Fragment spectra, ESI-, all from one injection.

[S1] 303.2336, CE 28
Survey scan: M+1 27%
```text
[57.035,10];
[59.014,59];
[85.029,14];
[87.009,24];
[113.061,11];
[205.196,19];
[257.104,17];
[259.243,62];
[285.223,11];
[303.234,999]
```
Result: Ion C20H31O2-, likely [M-H]- of C20H32O2; structure open. (p = 0.85). Observed at 257 s.
Peaks:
  57.035 = C3H5O-
  59.014 = C2H3O2-
  85.029 = C4H5O2-
  113.061 = C6H9O2- (loss of C14H22)
  205.196 = C15H25- (loss of C5H6O2)
  259.243 = C19H31- (loss of CO2)
  285.223 = C20H29O- (loss of H2O)
  303.234 = C20H31O2- precursor

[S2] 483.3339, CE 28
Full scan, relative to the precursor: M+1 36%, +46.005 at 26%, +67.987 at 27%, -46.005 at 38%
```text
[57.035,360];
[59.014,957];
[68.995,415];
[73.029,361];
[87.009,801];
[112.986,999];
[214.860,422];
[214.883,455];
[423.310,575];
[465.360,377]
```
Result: Ion formula probably C27H47O7-. This scan alone may not settle the call. Observed at 259 s.

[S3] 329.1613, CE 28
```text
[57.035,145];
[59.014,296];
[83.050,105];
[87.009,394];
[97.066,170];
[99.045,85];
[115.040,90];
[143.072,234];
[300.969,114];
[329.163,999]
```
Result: Ion formula probably C16H25O7-. (p = 0.74) The spectrum may be mixed. Observed at 260 s.
Peaks:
  57.035 = C3H5O-
  59.014 = C2H3O2-
  83.050 = C5H7O-
  87.009 = C3H3O3-
  97.066 = C6H9O-
  99.045 = C5H7O2-
  115.040 = C5H7O3-
  143.072 = C7H11O3- (loss of C9H14O4)
  329.163 = C16H25O7- precursor

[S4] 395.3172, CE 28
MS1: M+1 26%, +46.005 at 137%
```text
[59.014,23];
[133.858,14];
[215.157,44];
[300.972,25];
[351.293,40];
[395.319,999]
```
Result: Ion formula probably C24H43O4-. This scan alone may not settle the call. Observed at 261 s.

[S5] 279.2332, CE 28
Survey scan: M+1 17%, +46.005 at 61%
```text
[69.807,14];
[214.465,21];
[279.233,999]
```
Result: The ion is C18H31O2-. This scan alone may not settle the call. Observed at 263 s.

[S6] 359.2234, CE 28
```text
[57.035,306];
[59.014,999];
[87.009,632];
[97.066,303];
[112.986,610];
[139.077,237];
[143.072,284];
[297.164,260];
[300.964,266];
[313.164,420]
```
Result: The ion is C22H31O4-. This scan alone may not settle the call. (p = 0.92) The spectrum may be mixed. Observed at 263 s.
Peaks:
  57.035 = C3H5O-
  59.014 = C2H3O2-
  87.009 = C3H3O3-
  97.066 = C6H9O-
  139.077 = C8H11O2-
  143.072 = C7H11O3-

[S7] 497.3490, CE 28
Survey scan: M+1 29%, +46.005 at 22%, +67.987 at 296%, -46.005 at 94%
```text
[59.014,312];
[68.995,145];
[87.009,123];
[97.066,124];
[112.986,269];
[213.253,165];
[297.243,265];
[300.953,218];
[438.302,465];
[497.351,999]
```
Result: Ion formula probably C28H49O7-. This ion alone may not settle the call. Observed at 264 s.

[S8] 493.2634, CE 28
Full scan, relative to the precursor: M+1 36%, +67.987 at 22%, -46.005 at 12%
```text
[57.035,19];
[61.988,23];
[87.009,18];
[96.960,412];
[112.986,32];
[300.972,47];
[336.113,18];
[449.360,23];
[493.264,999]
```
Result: Ion formula probably C27H41O6S-. Likely class: Steroids and steroid derivatives. (p = 0.82). Observed at 264 s.
Peaks:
  57.035 = C3H5O-
  87.009 = C3H3O3-
  96.960 = HO4S-
  493.264 = C27H41O6S- precursor

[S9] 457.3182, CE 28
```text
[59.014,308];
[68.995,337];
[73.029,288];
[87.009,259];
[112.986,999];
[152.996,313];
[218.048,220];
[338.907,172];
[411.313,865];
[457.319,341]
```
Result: Ion formula probably C25H45O7-. The spectrum may be mixed. Observed at 264 s.

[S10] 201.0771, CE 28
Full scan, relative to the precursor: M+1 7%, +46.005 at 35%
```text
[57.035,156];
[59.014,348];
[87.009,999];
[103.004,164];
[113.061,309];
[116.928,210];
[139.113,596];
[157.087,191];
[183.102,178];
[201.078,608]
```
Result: Ion formula probably C9H13O5-. This scan alone may not settle the call. (p = 0.83). Observed at 264 s.
Peaks:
  57.035 = C3H5O- (loss of C6H8O4)
  59.014 = C2H3O2- (loss of C7H10O3)
  87.009 = C3H3O3- (loss of C6H10O2)
  103.004 = C3H3O4- (loss of C6H10O)
  113.061 = C6H9O2- (loss of C3H4O3)
  157.087 = C8H13O3- (loss of CO2)
  201.078 = C9H13O5- precursor

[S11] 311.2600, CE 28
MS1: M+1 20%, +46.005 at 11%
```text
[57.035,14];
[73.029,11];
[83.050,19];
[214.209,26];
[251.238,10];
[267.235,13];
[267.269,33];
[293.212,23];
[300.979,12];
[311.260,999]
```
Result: Ion formula probably C19H35O3-. This scan alone may not settle the call. (p = 0.89). Observed at 265 s.
Peaks:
  57.035 = C3H5O-
  73.029 = C3H5O2-
  83.050 = C5H7O-
  251.238 = C17H31O- (loss of C2H4O2)
  267.269 = C18H35O- (loss of CO2)
  311.260 = C19H35O3- precursor

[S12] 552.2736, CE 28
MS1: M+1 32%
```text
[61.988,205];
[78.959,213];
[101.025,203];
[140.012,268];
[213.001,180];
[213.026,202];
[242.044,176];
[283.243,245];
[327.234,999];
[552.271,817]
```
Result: By mass alone: 101.025 C4H5O3-. Formula: undetermined. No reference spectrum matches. Observed at 265 s.

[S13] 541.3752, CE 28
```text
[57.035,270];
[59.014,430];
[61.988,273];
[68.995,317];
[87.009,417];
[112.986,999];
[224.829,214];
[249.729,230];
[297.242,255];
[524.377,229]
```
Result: Ion formula probably C30H53O8-. This ion alone may not settle the call. The spectrum may be mixed. Observed at 265 s.

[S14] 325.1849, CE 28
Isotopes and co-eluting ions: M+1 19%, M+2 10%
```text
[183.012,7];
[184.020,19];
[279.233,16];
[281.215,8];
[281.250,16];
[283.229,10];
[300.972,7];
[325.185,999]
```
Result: Ion formula probably C18H29O3S-. This scan alone may not settle the call. Observed at 266 s.

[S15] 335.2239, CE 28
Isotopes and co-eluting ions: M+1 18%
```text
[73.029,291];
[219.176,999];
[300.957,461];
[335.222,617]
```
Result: Ion formula probably C20H31O4-. (p = 0.89). Observed at 266 s.
Peaks:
  73.029 = C3H5O2-
  219.176 = C15H23O- (loss of C5H8O3)
  335.222 = C20H31O4- precursor

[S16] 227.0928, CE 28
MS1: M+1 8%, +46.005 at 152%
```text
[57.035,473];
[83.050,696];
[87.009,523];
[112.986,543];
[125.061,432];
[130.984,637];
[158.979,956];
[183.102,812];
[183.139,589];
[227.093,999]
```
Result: Ion formula probably C11H15O5-. (p = 0.51). Observed at 267 s.
Peaks:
  57.035 = C3H5O- (loss of C8H10O4)
  83.050 = C5H7O- (loss of C6H8O4)
  87.009 = C3H3O3- (loss of C8H12O2)
  125.061 = C7H9O2- (loss of C4H6O3)
  183.102 = C10H15O3- (loss of CO2)
  227.093 = C11H15O5- precursor

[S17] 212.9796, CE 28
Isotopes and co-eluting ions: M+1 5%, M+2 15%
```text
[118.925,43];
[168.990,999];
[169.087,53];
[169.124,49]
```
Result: Likely PFBA, O=C(O)C(F)(F)C(F)(F)C(F)(F)F or a close isomer (C4HF7O2, [M-H]-). Likely class: Alkyl halides. (p = 0.85). Observed at 267 s.
Peaks:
  168.990 = C3F7- (loss of CO2)
Ranked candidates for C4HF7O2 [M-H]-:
  PFBA, O=C(O)C(F)(F)C(F)(F)C(F)(F)F (0.49)
  none of these (0.51)

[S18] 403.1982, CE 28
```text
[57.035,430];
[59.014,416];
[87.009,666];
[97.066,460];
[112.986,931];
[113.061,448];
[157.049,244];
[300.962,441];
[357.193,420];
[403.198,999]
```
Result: Ion formula probably C19H31O9-. This spectrum alone may not be enough to confirm it. (p = 0.77) The spectrum may be mixed. Observed at 269 s.
Peaks:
  57.035 = C3H5O-
  59.014 = C2H3O2-
  87.009 = C3H3O3-
  97.066 = C6H9O-
  113.061 = C6H9O2-
  357.193 = C18H29O7- (loss of CH2O2)
  403.198 = C19H31O9- precursor

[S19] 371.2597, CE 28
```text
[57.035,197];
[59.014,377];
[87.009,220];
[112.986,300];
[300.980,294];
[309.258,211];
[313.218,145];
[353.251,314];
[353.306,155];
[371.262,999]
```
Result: The ion is C24H35O3-. The spectrum may be mixed. Observed at 270 s.

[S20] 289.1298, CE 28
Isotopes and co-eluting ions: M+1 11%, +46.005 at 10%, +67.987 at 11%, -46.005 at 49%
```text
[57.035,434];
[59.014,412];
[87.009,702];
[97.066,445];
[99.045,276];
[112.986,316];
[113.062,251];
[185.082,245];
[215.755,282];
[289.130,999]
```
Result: Ion formula probably C13H21O7-. (p = 0.73). Observed at 272 s.
Peaks:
  57.035 = C3H5O-
  59.014 = C2H3O2-
  87.009 = C3H3O3-
  97.066 = C6H9O- (loss of C7H12O6)
  99.045 = C5H7O2- (loss of C8H14O5)
  113.062 = C6H9O2- (loss of C7H12O5)
  185.082 = C9H13O4- (loss of C4H8O3)
  289.130 = C13H21O7- precursor

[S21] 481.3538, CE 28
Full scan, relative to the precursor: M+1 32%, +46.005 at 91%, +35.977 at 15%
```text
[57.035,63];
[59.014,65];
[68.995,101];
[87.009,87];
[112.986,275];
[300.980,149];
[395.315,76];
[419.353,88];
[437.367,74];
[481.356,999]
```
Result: Ion formula probably C28H49O6-. This scan alone may not settle the call. Observed at 272 s.

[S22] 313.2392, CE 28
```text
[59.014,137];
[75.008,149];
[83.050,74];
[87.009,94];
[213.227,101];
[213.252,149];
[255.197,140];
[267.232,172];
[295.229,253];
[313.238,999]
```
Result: Ion formula probably C18H33O4-. (p = 0.83) The spectrum may be mixed. Observed at 273 s.
Peaks:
  59.014 = C2H3O2-
  75.008 = C2H3O3-
  83.050 = C5H7O-
  87.009 = C3H3O3-
  255.197 = C15H27O3- (loss of C3H6O)
  267.232 = C17H31O2- (loss of CH2O2)
  295.229 = C18H31O3- (loss of H2O)
  313.238 = C18H33O4- precursor

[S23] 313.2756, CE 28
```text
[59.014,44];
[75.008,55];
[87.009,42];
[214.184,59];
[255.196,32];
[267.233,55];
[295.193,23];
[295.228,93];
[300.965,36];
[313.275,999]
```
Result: Ion formula probably C19H37O3-. This scan alone may not settle the call. (p = 0.73) The spectrum may be mixed. Observed at 274 s.
Peaks:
  59.014 = C2H3O2-
  75.008 = C2H3O3-
  87.009 = C3H3O3-
  255.196 = C15H27O3- (loss of C4H10)
  267.233 = C17H31O2- (loss of C2H6O)
  313.275 = C19H37O3- precursor

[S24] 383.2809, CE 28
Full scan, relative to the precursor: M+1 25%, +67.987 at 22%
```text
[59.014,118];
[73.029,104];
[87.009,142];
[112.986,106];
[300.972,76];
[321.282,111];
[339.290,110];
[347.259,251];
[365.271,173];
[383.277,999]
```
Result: Precursor loses H2O to 365.271, 2 H2O to 347.259, CO2 to 339.290. Formula candidates: C22H39O5- (58% of fragment height). If C22H39O5-: fragments: 365.271 C22H37O4-, 347.259 C22H35O3-, 339.290 C21H39O3-, 321.282 C21H37O2-, 87.009 C3H3O3-, 73.029 C3H5O2-, 59.014 C2H3O2-. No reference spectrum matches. Observed at 274 s.

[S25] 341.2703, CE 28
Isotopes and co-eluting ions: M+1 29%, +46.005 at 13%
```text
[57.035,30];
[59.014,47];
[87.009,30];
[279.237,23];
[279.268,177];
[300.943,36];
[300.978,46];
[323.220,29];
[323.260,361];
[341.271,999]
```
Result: Ion C20H37O4-, likely [M-H]- of C20H38O4; structure open. (p = 0.89). Observed at 274 s.
Peaks:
  57.035 = C3H5O-
  59.014 = C2H3O2-
  87.009 = C3H3O3-
  323.260 = C20H35O3- (loss of H2O)
  341.271 = C20H37O4- precursor
Ranked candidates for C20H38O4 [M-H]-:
  Eicosanedioic acid, O=C(O)CCCCCCCCCCCCCCCCCCC(=O)O (0.34)
  2,6,10,14-tetramethylhexadecanedioic acid, CC(CCCC(C)CCCC(C)C(=O)O)CCCC(C)CC(=O)O (0.07)
  none of these (0.59)

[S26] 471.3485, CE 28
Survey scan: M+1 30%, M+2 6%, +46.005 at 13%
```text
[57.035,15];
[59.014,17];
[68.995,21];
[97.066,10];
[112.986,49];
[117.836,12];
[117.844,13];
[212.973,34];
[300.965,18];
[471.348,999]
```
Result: Ion formula probably C30H47O4-. Observed at 274 s.

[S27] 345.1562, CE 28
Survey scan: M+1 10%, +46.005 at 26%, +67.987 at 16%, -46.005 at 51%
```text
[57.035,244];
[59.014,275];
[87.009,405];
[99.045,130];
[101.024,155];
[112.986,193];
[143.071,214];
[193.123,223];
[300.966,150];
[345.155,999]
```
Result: Reads as magnesium adduct ion (MgC15H28NO4Cl-). (p = 0.52). Observed at 275 s.

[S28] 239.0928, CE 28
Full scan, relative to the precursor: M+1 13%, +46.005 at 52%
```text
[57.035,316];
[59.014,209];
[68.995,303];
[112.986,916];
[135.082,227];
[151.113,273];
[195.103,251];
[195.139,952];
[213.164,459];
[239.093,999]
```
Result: Ion C12H15O5-, likely [M-H]- of C12H16O5; structure open. Observed at 276 s.

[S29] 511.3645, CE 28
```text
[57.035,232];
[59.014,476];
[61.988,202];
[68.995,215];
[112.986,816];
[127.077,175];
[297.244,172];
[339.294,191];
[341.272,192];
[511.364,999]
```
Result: Ion formula probably C29H51O7-. This ion alone may not settle the call. The spectrum may be mixed. Observed at 276 s.

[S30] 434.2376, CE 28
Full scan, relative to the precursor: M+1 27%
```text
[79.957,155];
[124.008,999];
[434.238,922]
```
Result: Ion formula probably C24H36NO4S-. (p = 0.67). Observed at 278 s.
Peaks:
  124.008 = C2H6NO3S-
  434.238 = C24H36NO4S- precursor

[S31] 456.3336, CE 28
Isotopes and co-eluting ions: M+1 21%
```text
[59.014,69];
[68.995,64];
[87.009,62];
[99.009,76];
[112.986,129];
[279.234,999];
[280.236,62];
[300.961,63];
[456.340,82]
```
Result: Formula candidates: C25H46NO6- (59% of fragment height). If C25H46NO6-: main product ions: 279.234 C18H31O2-, 99.009 C4H3O3-, 87.009 C3H3O3-, 59.014 C2H3O2-. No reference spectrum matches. Observed at 278 s.

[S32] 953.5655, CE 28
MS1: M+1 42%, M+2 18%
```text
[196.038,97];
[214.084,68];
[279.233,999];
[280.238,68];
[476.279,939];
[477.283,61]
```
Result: Ion formula probably C46H87N2O14P2-. Likely class: Glycerophospholipids. (p = 0.84). Observed at 279 s.
Peaks:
  196.038 = C5H11NO5P-
  279.233 = C18H31O2-
  476.279 = C23H43NO7P-

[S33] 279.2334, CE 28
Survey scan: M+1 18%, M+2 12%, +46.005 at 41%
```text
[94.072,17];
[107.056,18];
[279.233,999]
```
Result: Ion formula probably C18H31O2-. This scan alone may not settle the call. Observed at 282 s.

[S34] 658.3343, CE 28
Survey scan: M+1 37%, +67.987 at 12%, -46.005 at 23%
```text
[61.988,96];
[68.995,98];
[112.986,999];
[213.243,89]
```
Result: Ion formula probably C30H54NNaO11P-. This ion alone may not settle the call. (p = 0.81). Observed at 283 s.
Peaks:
  112.986 = C2H2NaO4-

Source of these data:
Sample origin: Mus musculus
Mass spectrometer: Thermo Q Exactive HF hybrid Orbitrap
Medium: standard chow diet
Material: liver
Title: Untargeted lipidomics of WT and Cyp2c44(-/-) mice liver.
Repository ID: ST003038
